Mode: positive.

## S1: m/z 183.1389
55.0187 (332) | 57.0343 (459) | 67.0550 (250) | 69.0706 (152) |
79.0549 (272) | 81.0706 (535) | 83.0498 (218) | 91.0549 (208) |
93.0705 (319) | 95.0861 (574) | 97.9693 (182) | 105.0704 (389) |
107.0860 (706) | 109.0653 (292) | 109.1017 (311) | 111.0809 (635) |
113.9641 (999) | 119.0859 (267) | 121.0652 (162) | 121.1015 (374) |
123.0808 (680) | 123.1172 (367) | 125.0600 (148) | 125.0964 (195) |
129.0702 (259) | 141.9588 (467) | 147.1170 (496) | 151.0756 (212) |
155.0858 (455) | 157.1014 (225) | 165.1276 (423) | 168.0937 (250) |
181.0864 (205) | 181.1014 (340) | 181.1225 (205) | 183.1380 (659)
Ion C11H19O2+, likely [M+H]+ of C11H18O2; structure open. Retention 442 s.
Peak formulas, by exact mass: 183.1380 C11H19O2+ (precursor) | 165.1276 C11H17O+ loss of H2O | 147.1170 C11H15+ loss of 2 H2O | 125.0964 C8H13O+ loss of C3H6O | 125.0600 C7H9O2+ loss of C4H10 | 123.1172 C9H15+ loss of C2H4O2 | 123.0808 C8H11O+ loss of C3H8O | 121.1015 C9H13+ loss of C2H6O2 | 121.0652 C8H9O+ loss of C3H10O | 119.0859 C9H11+ loss of C2H8O2 | 111.0809 C7H11O+ loss of C4H8O | 109.1017 C8H13+ loss of C3H6O2 | 109.0653 C7H9O+ loss of C4H10O | 107.0860 C8H11+ loss of C3H8O2 | 105.0704 C8H9+ loss of C3H10O2 | 95.0861 C7H11+ loss of C4H8O2 | 93.0705 C7H9+ loss of C4H10O2 | 91.0549 C7H7+ loss of C4H12O2 | 83.0498 C5H7O+ loss of C6H12O | 81.0706 C6H9+ loss of C5H10O2 | 79.0549 C6H7+ loss of C5H12O2 | 69.0706 C5H9+ loss of C6H10O2 | 67.0550 C5H7+ loss of C6H12O2 | 57.0343 C3H5O+ loss of C8H14O | 55.0187 C3H3O+ loss of C8H16O

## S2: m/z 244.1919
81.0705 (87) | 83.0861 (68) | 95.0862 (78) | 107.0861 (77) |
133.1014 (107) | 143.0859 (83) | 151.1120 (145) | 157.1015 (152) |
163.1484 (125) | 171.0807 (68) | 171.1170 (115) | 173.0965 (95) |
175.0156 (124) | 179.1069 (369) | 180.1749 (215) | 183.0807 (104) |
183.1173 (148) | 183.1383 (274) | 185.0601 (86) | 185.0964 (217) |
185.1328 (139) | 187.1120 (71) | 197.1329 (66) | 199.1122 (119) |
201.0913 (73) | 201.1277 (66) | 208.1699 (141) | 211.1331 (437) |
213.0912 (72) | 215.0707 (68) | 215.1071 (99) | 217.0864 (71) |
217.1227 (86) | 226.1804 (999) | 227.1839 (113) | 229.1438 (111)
[M+H]+ of C13H25NO3; a weak lead is N-Undecanoylglycine, CCCCCCCCCCC(=O)NCC(=O)O or something close to it. Retention 442 s.

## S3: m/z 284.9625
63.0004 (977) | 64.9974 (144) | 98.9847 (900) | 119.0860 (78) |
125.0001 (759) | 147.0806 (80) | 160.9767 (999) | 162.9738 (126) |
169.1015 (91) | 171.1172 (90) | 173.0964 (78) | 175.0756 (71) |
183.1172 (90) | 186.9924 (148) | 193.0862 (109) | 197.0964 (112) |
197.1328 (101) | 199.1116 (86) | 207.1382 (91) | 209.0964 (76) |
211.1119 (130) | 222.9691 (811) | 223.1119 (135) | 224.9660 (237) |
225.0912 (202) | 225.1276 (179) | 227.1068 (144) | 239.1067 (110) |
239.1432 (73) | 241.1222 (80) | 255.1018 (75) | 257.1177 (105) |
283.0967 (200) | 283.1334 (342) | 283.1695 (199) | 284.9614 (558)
[M+H]+ of C6H12Cl3O4P; best candidate, uncertain: Tris(2-chloroethyl) phosphate, O=P(OCCCl)(OCCCl)OCCCl. Retention 443 s.
Candidates for C6H12Cl3O4P [M+H]+, with the chance of each: Tris(2-chloroethyl) phosphate, O=P(OCCCl)(OCCCl)OCCCl, p=0.69 | other, p=0.31

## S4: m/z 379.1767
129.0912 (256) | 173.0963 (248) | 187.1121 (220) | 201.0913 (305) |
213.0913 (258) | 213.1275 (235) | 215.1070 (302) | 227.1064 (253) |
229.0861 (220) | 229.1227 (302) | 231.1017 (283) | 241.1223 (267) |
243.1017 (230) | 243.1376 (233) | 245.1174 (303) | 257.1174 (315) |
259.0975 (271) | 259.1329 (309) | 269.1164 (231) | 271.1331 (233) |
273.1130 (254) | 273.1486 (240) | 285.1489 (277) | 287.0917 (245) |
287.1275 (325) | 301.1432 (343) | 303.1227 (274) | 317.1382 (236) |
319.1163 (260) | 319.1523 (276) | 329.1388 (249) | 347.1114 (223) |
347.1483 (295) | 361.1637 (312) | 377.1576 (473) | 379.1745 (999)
Ion C20H27O7+, likely [M+H]+ of C20H26O7; structure open. Retention 445 s.
Peak formulas, by exact mass: 379.1745 C20H27O7+ (precursor) | 361.1637 C20H25O6+ loss of H2O | 347.1483 C19H23O6+ loss of CH4O | 329.1388 C19H21O5+ loss of CH6O2 | 317.1382 C18H21O5+ loss of C2H6O2 | 303.1227 C17H19O5+ loss of C3H8O2 | 301.1432 C18H21O4+ loss of C2H6O3 | 287.1275 C17H19O4+ loss of C3H8O3 | 285.1489 C18H21O3+ loss of C2H6O4 | 273.1486 C17H21O3+ loss of C3H6O4 | 273.1130 C16H17O4+ loss of C4H10O3 | 271.1331 C17H19O3+ loss of C3H8O4 | 269.1164 C17H17O3+ loss of C3H10O4 | 259.1329 C16H19O3+ loss of C4H8O4 | 259.0975 C15H15O4+ loss of C5H12O3 | 257.1174 C16H17O3+ loss of C4H10O4 | 245.1174 C15H17O3+ loss of C5H10O4 | 243.1376 C16H19O2+ loss of C4H8O5 | 243.1017 C15H15O3+ loss of C5H12O4 | 241.1223 C16H17O2+ loss of C4H10O5 | 231.1017 C14H15O3+ loss of C6H12O4 | 229.1227 C15H17O2+ loss of C5H10O5 | 229.0861 C14H13O3+ loss of C6H14O4 | 227.1064 C15H15O2+ loss of C5H12O5 | 215.1070 C14H15O2+ loss of C6H12O5 | 213.1275 C15H17O+ loss of C5H10O6 | 213.0913 C14H13O2+ loss of C6H14O5 | 201.0913 C13H13O2+ loss of C7H14O5 | 187.1121 C13H15O+ loss of C7H12O6 | 173.0963 C12H13O+ | 129.0912 C7H13O2+

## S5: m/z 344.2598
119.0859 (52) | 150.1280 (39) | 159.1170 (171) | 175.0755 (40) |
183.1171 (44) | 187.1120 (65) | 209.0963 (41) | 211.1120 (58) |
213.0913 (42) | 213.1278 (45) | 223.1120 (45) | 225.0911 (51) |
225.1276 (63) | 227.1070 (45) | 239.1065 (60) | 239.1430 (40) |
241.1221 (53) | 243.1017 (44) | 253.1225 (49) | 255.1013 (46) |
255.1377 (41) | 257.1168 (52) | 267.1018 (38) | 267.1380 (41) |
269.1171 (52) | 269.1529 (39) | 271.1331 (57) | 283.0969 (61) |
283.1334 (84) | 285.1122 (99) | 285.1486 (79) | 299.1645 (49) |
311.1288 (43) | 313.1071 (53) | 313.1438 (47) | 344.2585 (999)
Tentative composition C22H34NO2+. Retention 446 s.

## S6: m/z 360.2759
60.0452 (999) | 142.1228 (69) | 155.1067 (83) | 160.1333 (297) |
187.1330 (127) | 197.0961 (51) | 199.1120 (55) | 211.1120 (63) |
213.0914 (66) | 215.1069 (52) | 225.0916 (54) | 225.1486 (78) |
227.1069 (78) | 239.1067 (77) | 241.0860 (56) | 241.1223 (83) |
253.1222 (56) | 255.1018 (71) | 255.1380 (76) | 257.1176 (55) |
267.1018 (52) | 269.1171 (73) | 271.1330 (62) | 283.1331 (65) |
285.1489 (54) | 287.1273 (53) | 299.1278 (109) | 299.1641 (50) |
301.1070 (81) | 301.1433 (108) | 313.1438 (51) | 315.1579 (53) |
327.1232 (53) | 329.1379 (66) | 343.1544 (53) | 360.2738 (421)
Ion C19H38NO5+, likely [M+H]+ of C19H37NO5; structure open. Retention 446 s.
Peak formulas, by exact mass: 360.2738 C19H38NO5+ (precursor) | 187.1330 C10H19O3+ loss of C9H19NO2 | 160.1333 C8H18NO2+ | 155.1067 C9H15O2+ | 142.1228 C8H16NO+ | 60.0452 C2H6NO+

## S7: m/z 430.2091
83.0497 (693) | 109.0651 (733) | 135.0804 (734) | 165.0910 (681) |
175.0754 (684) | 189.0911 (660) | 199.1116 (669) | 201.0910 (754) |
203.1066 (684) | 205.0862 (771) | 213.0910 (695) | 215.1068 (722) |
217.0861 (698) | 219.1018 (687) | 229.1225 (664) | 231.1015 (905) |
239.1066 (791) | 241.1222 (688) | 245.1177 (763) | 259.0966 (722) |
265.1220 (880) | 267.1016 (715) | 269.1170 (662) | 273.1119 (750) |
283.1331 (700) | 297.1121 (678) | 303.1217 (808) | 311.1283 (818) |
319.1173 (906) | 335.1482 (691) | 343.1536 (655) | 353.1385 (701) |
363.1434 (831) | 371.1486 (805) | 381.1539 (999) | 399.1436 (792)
Tentative composition C20H32NO9+. Retention 446 s.
Peak formulas, by exact mass: 381.1539 C19H25O8+ loss of CH7NO | 363.1434 C19H23O7+ loss of CH9NO2 | 335.1482 C18H23O6+ loss of C2H9NO3 | 319.1173 C17H19O6+ loss of C3H13NO3 | 311.1283 C19H19O4+ loss of CH13NO5 | 303.1217 C17H19O5+ loss of C3H13NO4 | 297.1121 C18H17O4+ loss of C2H15NO5 | 283.1331 C18H19O3+ loss of C2H13NO6 | 269.1170 C17H17O3+ loss of C3H15NO6 | 267.1016 C17H15O3+ loss of C3H17NO6 | 265.1220 C18H17O2+ loss of C2H15NO7 | 231.1015 C14H15O3+ loss of C6H17NO6 | 229.1225 C15H17O2+ | 219.1018 C13H15O3+ | 217.0861 C13H13O3+ | 215.1068 C14H15O2+ | 213.0910 C14H13O2+ | 205.0862 C12H13O3+ | 203.1066 C13H15O2+ | 201.0910 C13H13O2+ | 199.1116 C14H15O+ | 189.0911 C12H13O2+ | 175.0754 C11H11O2+ | 165.0910 C10H13O2+ | 135.0804 C9H11O+ | 109.0651 C7H9O+ | 83.0497 C5H7O+

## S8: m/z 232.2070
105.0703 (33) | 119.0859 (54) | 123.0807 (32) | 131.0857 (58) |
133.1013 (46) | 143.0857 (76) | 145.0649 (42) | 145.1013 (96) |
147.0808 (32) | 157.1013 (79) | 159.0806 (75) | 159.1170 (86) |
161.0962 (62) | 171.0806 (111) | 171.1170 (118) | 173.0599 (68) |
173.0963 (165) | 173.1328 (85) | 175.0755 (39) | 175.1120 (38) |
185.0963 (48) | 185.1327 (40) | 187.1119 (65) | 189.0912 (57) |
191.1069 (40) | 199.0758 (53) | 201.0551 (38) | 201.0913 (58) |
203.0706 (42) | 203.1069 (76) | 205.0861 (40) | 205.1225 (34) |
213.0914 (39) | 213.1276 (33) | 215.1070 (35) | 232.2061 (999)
Precursor loses C3H9N to 173.1328. Low-mass fragments fit 173.1328 C13H17+, 159.1170 C12H15+, 145.1013 C11H13+, 133.1013 C10H13+, 131.0857 C10H11+, 119.0859 C9H11+, 105.0703 C8H9+. Retention 447 s.

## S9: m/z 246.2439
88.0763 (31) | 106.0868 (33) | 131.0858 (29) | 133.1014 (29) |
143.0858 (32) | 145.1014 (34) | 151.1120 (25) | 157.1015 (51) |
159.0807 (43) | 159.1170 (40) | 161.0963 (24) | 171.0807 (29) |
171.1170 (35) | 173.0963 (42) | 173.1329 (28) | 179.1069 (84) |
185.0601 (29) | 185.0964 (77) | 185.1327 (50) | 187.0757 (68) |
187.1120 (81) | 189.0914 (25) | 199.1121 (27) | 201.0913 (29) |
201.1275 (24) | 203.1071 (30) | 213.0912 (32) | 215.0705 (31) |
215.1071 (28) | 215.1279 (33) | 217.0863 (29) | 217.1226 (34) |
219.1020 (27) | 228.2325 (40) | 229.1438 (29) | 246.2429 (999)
Tentative composition C14H32NO2+. Retention 449 s.

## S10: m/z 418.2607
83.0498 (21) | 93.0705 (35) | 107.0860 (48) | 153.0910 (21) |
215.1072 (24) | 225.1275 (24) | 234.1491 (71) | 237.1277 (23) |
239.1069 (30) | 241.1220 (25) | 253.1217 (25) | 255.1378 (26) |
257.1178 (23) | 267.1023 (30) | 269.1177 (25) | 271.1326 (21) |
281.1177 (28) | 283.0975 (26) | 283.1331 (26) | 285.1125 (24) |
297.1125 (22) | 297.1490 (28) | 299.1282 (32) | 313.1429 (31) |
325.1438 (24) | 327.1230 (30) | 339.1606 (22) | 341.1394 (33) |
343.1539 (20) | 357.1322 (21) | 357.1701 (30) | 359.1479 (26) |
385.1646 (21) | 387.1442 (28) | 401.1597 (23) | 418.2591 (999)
Tentative composition C24H36NO5+. Retention 450 s.

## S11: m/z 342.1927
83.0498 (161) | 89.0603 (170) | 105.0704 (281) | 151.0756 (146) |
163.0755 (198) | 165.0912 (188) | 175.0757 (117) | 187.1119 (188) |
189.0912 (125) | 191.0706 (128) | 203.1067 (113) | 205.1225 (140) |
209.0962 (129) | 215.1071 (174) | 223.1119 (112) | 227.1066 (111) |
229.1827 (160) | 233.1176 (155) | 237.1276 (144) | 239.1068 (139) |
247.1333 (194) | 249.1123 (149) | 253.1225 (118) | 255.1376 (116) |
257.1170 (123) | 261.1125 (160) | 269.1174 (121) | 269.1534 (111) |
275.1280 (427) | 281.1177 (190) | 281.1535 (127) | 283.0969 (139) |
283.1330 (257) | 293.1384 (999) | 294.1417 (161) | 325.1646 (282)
Tentative composition C17H28NO6+. Retention 450 s.
Peak formulas, by exact mass: 325.1646 C17H25O6+ loss of NH3 | 293.1384 C16H21O5+ loss of CH7NO | 275.1280 C16H19O4+ loss of CH9NO2 | 261.1125 C15H17O4+ loss of C2H11NO2 | 257.1170 C16H17O3+ loss of CH11NO3 | 253.1225 C17H17O2+ loss of H11NO4 | 249.1123 C14H17O4+ loss of C3H11NO2 | 247.1333 C15H19O3+ loss of C2H9NO3 | 239.1068 C16H15O2+ loss of CH13NO4 | 233.1176 C14H17O3+ loss of C3H11NO3 | 229.1827 C16H23N+• | 227.1066 C15H15O2+ loss of C2H13NO4 | 223.1119 C16H15O+ loss of CH13NO5 | 215.1071 C14H15O2+ loss of C3H13NO4 | 209.0962 C15H13O+ loss of C2H15NO5 | 205.1225 C13H17O2+ loss of C4H11NO4 | 187.1119 C13H15O+ loss of C4H13NO5 | 175.0757 C11H11O2+ loss of C6H17NO4 | 165.0912 C10H13O2+ loss of C7H15NO4 | 163.0755 C10H11O2+ loss of C7H17NO4 | 151.0756 C9H11O2+ loss of C8H17NO4 | 105.0704 C8H9+ | 89.0603 C4H9O2+ | 83.0498 C5H7O+

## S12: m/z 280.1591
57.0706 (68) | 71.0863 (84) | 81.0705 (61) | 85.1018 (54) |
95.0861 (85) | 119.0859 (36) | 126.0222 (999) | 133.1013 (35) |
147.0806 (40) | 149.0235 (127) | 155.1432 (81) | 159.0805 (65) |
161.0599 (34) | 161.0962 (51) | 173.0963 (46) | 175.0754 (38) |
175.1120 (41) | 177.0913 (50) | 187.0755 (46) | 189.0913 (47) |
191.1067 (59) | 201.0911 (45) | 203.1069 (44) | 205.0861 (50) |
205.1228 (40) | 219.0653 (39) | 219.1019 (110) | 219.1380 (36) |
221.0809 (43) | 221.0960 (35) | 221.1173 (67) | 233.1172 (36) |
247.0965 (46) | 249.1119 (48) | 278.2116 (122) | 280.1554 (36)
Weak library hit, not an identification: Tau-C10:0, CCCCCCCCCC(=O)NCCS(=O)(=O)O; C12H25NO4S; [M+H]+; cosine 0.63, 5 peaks. Candidate ion formulas, none certain: C12H26NO4S+ (54% of fragment height). Low-mass fragments fit 95.0861 C7H11+, 85.1018 C6H13+, 81.0705 C6H9+, 71.0863 C5H11+, 57.0706 C4H9+. Retention 451 s.

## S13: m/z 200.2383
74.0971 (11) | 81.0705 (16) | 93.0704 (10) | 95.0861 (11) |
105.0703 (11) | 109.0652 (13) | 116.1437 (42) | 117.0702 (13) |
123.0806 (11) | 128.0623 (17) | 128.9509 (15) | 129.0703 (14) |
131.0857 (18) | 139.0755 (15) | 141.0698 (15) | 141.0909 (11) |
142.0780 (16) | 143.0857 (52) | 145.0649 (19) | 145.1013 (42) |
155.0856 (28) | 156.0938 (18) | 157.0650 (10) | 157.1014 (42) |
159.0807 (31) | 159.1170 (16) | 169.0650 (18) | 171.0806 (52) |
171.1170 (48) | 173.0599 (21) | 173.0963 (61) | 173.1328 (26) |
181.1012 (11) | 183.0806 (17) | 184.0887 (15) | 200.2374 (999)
Tentative composition C13H30N+. Retention 451 s.

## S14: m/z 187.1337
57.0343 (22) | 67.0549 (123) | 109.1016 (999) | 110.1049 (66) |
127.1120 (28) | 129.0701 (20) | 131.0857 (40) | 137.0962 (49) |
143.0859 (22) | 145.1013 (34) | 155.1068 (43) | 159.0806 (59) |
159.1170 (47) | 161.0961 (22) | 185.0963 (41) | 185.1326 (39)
Ion C10H19O3+, likely [M+H]+ of C10H18O3; structure open. Retention 452 s.
Peak formulas, by exact mass: 155.1068 C9H15O2+ loss of CH4O | 137.0962 C9H13O+ loss of CH6O2 | 109.1016 C8H13+ loss of C2H6O3 | 67.0549 C5H7+ loss of C5H12O3

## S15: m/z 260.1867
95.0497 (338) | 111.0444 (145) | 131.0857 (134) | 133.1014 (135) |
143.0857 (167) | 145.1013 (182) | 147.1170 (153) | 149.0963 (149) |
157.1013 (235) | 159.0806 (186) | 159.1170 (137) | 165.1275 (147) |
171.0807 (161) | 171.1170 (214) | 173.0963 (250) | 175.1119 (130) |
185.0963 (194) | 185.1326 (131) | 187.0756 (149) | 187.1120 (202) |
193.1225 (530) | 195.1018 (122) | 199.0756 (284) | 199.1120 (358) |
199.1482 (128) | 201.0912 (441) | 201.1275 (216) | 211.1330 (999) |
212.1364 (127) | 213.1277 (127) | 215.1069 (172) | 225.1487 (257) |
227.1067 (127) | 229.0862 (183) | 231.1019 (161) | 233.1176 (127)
Ion C13H26NO4+, likely [M+NH4]+ of C13H22O4; structure open. Retention 453 s.

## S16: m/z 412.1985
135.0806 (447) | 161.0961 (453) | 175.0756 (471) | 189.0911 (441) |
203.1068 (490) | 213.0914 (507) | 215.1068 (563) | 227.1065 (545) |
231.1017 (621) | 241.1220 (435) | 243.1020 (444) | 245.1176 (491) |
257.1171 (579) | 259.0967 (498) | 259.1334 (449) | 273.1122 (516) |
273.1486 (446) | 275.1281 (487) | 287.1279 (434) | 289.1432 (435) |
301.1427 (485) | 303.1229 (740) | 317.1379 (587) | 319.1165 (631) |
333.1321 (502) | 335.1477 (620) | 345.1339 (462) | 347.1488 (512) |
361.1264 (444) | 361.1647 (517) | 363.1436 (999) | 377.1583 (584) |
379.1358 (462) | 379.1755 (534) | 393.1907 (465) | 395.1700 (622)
Tentative composition C20H30NO8+. Retention 454 s.
Peak formulas, by exact mass: 395.1700 C20H27O8+ loss of NH3 | 377.1583 C20H25O7+ loss of H2O + NH3 | 363.1436 C19H23O7+ loss of CH7NO | 347.1488 C19H23O6+ loss of CH7NO2 | 345.1339 C19H21O6+ loss of CH9NO2 | 317.1379 C18H21O5+ loss of C2H9NO3 | 303.1229 C17H19O5+ loss of C3H11NO3 | 301.1427 C18H21O4+ loss of C2H9NO4 | 289.1432 C17H21O4+ loss of C3H9NO4 | 287.1279 C17H19O4+ loss of C3H11NO4 | 275.1281 C16H19O4+ loss of C4H11NO4 | 273.1486 C17H21O3+ loss of C3H9NO5 | 259.1334 C16H19O3+ loss of C4H11NO5 | 245.1176 C15H17O3+ loss of C5H13NO5 | 231.1017 C14H15O3+ loss of C6H15NO5 | 215.1068 C14H15O2+ loss of C6H15NO6 | 213.0914 C14H13O2+ loss of C6H17NO6 | 203.1068 C13H15O2+ | 189.0911 C12H13O2+ | 175.0756 C11H11O2+ | 161.0961 C11H13O+ | 135.0806 C9H11O+

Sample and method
Listed for the study as a whole: Synechococcus, environmental samples
Mass spectrometer: Q Exactive HF-X
Preparation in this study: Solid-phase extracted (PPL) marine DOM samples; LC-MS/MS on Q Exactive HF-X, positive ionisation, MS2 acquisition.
Method: positive mode, MS2, Q Exactive HF-X
Dataset: DOM Interlab-LCMS 2021 - lab 18
